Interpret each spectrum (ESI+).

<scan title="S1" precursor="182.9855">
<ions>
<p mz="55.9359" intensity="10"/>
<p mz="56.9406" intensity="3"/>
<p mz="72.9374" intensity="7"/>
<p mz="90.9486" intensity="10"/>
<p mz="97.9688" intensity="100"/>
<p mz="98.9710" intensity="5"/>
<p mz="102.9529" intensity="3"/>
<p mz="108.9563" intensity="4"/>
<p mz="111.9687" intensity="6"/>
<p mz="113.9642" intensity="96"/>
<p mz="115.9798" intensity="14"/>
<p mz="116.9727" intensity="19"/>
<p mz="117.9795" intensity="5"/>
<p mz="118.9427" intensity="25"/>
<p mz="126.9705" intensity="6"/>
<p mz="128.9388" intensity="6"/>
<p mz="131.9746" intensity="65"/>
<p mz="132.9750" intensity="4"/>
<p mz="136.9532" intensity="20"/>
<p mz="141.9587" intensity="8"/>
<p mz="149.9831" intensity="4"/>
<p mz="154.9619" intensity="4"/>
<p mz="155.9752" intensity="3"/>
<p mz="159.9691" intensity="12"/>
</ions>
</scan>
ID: Likely inorganic or metal-containing ion. Confidence 0.80. Retention time: 747 s.

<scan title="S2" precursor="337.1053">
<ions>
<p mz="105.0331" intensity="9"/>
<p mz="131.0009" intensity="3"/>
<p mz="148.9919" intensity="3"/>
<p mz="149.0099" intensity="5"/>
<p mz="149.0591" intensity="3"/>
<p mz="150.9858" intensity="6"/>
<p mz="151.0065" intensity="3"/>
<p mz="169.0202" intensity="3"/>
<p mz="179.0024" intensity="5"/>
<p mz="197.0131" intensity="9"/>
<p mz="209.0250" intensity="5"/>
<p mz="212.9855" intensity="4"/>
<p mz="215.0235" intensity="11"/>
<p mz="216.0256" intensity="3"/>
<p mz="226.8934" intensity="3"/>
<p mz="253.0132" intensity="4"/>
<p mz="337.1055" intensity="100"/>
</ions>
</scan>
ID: Best ion formula, uncertain: C18H18NaO5+. A better scan would help confirm this. Retention time: 749 s.

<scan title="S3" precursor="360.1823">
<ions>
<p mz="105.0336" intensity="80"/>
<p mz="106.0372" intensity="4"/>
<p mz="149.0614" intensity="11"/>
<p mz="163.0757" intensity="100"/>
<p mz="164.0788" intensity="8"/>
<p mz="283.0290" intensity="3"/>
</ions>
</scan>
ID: Tentatively Di(propylene glycol) dibenzoate, CC(COCC(C)OC(=O)c1ccccc1)OC(=O)c1ccccc1 (C20H22O5, [M+NH4]+). Class: Benzene and substituted derivatives. Confidence 0.63. Retention time: 751 s.
Fragment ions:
  m/z 105.0336 C7H5O+
  m/z 149.0614 C9H9O2+
  m/z 163.0757 C10H11O2+
Candidates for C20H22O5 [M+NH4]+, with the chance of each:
  Di(propylene glycol) dibenzoate, CC(COCC(C)OC(=O)c1ccccc1)OC(=O)c1ccccc1: 63%
  2-(2-benzoyloxypropoxy)propyl benzoate, CC(COC(=O)c1ccccc1)OCC(C)OC(=O)c1ccccc1: 14%
  2-(1-benzoyloxypropan-2-yloxy)propyl benzoate, CC(COC(=O)c1ccccc1)OC(C)COC(=O)c1ccccc1: 6%
  3-(3-benzoyloxypropoxy)propyl benzoate, O=C(OCCCOCCCOC(=O)c1ccccc1)c1ccccc1: 4%
  other: 13%

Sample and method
Organism: Homo sapiens
Mass spectrometer: maXis
Preparation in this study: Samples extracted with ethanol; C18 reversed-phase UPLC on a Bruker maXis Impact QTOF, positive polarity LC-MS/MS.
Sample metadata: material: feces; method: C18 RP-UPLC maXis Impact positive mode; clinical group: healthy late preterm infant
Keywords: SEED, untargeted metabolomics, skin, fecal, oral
